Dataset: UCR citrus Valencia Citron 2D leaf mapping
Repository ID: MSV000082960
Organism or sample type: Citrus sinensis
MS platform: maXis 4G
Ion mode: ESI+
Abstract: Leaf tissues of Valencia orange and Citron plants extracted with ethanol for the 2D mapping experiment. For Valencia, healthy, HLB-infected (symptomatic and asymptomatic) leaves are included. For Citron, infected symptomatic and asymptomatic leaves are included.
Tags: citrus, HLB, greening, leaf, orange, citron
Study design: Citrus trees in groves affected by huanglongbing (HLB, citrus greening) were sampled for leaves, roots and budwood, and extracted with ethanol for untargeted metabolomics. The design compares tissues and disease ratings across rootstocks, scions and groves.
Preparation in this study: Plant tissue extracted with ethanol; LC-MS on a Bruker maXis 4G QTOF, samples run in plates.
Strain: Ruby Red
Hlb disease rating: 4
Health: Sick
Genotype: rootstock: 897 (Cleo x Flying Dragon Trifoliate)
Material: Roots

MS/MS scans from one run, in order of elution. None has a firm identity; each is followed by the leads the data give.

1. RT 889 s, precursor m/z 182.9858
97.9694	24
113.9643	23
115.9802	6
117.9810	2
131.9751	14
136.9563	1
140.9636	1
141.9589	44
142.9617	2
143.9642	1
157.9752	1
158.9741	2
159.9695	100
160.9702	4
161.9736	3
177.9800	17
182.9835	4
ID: Likely inorganic or metal-containing ion.

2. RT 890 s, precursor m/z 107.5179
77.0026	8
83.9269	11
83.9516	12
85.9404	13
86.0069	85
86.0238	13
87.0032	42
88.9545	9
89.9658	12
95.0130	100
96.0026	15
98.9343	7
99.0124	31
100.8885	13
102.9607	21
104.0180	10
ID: Formula: undetermined. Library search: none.

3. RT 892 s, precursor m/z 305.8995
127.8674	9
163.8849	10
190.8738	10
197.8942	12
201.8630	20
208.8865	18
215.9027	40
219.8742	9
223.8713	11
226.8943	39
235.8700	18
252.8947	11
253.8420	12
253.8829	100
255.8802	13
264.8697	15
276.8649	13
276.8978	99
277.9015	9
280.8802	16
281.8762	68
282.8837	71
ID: Likely inorganic or metal-containing ion.

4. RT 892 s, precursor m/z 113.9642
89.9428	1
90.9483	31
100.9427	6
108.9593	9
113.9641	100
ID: Reads as iron adduct ion (FeC2H4NO+).

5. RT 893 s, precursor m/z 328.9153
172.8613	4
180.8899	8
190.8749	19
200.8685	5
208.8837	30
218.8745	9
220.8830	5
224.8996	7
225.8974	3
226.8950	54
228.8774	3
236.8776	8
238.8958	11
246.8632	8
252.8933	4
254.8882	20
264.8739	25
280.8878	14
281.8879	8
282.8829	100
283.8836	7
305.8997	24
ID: Likely inorganic or metal-containing ion.

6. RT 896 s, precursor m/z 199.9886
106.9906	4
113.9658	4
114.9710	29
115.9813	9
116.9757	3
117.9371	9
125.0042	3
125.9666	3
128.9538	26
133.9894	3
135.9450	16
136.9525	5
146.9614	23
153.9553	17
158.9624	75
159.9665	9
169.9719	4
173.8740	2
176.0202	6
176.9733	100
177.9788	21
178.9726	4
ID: Likely inorganic or metal-containing ion.

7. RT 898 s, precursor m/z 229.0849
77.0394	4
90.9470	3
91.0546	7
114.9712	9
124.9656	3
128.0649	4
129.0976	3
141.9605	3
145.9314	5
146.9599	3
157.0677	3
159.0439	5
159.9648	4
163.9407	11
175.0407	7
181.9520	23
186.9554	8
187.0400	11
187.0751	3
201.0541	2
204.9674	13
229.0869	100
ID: Composition C14H13O3+; not identified further. A better scan would help confirm this.

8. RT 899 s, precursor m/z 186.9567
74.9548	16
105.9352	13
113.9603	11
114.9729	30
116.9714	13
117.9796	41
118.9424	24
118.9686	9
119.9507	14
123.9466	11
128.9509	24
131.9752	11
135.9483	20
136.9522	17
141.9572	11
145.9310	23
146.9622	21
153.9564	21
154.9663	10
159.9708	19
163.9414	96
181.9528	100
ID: Likely inorganic or metal-containing ion.

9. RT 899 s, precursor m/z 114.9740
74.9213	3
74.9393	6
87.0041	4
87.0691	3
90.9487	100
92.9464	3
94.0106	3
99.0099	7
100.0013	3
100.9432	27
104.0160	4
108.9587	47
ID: Likely inorganic or metal-containing ion.

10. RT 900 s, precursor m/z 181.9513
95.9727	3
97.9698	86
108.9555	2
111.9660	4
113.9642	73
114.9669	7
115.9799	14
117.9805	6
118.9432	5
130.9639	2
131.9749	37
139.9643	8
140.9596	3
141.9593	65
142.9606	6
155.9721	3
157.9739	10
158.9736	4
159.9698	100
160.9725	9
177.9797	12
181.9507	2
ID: Likely inorganic or metal-containing ion.

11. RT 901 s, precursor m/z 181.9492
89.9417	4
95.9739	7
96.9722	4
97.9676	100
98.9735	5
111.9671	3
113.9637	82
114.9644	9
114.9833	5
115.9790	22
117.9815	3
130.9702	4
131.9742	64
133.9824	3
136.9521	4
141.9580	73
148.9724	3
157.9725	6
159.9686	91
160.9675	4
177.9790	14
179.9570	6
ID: Likely inorganic or metal-containing ion.

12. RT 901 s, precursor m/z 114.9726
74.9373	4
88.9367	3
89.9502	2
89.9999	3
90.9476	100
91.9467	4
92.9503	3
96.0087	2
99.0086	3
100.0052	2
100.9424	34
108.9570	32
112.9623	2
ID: Likely inorganic or metal-containing ion.
